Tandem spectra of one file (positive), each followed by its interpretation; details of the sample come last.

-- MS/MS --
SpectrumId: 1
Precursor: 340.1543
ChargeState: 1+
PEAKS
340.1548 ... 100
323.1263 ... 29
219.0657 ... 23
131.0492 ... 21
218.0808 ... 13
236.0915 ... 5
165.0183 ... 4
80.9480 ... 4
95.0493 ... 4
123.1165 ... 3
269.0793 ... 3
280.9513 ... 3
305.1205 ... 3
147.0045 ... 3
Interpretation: Ion C20H22NO4+, likely [M+H]+ of C20H21NO4; structure open. (p = 0.89). RT 244 s.
Peak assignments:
95.0493: C6H7O+
123.1165: C9H15+
131.0492: C9H7O+
165.0183: C8H5O4+
218.0808: C12H12NO3+
219.0657: C12H11O4+
236.0915: C12H14NO4+
340.1548: C20H22NO4+ precursor
Possible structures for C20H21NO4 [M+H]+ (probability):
O=C1CC(c2ccccc2)Oc2cc(O)c(C3CCCCN3)c(O)c21 (in silico): 9%
O=C1CC(c2ccccc2)Oc2c1c(O)cc(O)c2C1CCCCN1 (in silico): 5%
none of these: 86%

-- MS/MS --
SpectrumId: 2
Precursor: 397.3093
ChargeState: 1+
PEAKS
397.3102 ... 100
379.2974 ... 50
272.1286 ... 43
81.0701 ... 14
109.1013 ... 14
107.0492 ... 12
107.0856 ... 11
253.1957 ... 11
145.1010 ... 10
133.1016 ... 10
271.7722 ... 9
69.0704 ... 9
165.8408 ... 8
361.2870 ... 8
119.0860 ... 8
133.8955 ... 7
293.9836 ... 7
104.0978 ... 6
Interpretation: Composition C27H41O2+; not identified further. A better scan would help confirm this. RT 272 s.

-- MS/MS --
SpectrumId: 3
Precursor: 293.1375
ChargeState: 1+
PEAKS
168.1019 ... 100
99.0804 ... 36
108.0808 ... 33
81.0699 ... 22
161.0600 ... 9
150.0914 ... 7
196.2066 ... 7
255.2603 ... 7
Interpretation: Fragments with one fitting formula: 150.0914 C9H12NO+, 108.0808 C7H10N+, 99.0804 C6H11O+, 81.0699 C6H9+. RT 291 s.

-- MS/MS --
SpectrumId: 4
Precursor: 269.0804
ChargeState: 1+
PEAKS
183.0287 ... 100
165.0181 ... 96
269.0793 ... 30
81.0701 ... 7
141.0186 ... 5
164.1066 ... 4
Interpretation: Best ion formula, uncertain: C16H13O4+. RT 229 s.

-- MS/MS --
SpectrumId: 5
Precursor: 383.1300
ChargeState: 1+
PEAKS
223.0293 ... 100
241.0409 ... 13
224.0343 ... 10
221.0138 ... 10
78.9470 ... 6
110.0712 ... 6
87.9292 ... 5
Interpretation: Fragments with one fitting formula: 110.0712 C5H8N3+. Ranked ion formulas (unconfirmed): C17H24ClN4O2S+, score 0.18. RT 75 s.

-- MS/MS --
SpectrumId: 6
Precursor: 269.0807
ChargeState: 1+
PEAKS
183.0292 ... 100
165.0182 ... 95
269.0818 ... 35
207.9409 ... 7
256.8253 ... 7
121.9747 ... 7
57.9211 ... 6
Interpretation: Best ion formula, uncertain: C16H13O4+. RT 191 s.

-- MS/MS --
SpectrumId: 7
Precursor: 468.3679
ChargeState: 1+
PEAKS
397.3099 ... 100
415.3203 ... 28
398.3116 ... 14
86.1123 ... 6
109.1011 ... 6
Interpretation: [M+NH4]+ of C27H46O5; probably trihydroxycholestanoic acid, CC(CCCC(C)C1CCC2C3C(O)CC4CC(O)CCC4(C)C3CC(O)C12C)C(=O)O or a near isomer. Class: Steroids and steroid derivatives. (p = 0.79). RT 349 s.
Peak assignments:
109.1011: C8H13+
397.3099: C27H41O2+ loss of H9NO3
415.3203: C27H43O3+ loss of 2 H2O + NH3
Possible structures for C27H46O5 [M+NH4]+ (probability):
trihydroxycholestanoic acid, CC(CCCC(C)C1CCC2C3C(O)CC4CC(O)CCC4(C)C3CC(O)C12C)C(=O)O: 44%
CCC1C(O)C2C(CC(O)C3(C)C(C(C)CC(C)C(=O)O)CCC23)C2(C)CCC(O)CC12: 9%
3alpha,7alpha,24-trihydroxy-5beta-cholestan-26-oic acid, CC(CCC(O)C(C)C(=O)O)C1CCC2C3C(O)CC4CC(O)CCC4(C)C3CCC12C: 6%
1beta,3alpha,7alpha-trihydroxy-5beta-cholestan-26-oic acid, CC(CCCC(C)C1CCC2C3C(O)CC4CC(O)CC(O)C4(C)C3CCC12C)C(=O)O: 5%
CCCC1C(O)C2C(CC(O)C3(C)C(C(C)CCC(=O)O)CCC23)C2(C)CCC(O)CC12: 5%
none of these: 31%

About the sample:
Sample origin: Rattus
Mass spectrometer: Q Exactive
Preparation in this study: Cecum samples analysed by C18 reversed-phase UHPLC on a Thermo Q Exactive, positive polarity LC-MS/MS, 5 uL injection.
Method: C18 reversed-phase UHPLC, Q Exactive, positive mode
Material: cecum
Project: SEED - Rat Cecum
